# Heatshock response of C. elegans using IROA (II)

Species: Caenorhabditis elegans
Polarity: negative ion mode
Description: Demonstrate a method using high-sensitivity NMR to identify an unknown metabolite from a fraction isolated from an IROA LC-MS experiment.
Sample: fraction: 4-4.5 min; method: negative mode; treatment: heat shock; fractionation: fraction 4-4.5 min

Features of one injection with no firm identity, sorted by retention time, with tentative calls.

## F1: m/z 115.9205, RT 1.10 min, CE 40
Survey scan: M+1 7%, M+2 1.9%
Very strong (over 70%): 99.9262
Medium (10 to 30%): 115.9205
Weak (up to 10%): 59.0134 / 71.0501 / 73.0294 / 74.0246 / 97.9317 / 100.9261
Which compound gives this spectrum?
Unknown.

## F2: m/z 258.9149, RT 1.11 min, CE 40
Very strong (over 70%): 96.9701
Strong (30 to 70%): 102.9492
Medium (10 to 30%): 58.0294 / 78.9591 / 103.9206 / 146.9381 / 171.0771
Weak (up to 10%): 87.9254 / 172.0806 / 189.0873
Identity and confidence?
Likely inorganic or metal-containing ion. This scan alone may not settle the call. The spectrum may be mixed.

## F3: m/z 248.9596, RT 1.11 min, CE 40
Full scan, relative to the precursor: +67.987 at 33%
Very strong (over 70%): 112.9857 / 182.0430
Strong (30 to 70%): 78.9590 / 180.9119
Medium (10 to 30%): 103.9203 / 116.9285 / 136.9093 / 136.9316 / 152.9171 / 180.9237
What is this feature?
Likely inorganic or metal-containing ion. This scan alone may not settle the call.

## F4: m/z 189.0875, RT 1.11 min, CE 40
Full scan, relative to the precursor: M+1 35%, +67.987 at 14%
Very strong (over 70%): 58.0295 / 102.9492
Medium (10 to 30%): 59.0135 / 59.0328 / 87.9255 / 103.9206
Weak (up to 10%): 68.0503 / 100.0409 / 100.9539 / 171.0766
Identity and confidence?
Unknown.

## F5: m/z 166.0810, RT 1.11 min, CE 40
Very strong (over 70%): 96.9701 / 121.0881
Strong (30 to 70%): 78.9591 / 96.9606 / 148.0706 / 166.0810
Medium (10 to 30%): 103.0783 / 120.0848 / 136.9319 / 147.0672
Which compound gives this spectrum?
Precursor loses H2O to 148.0706.

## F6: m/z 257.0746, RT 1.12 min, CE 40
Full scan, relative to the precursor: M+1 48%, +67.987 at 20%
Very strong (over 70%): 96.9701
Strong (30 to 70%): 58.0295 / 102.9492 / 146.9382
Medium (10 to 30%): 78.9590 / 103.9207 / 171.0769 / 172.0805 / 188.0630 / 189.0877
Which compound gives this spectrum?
Unknown.

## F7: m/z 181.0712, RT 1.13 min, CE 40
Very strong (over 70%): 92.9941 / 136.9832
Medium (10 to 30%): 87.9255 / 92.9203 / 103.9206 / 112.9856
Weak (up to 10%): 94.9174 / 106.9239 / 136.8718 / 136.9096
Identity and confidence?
Ion formula probably C6H13O6-. Some main peaks are unassigned, so the spectrum may be mixed. The spectrum may be mixed.

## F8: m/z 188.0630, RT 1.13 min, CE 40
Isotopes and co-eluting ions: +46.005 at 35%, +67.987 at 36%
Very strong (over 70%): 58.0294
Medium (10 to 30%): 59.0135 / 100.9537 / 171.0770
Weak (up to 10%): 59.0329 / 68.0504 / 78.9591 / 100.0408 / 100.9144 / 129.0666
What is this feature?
Unknown.
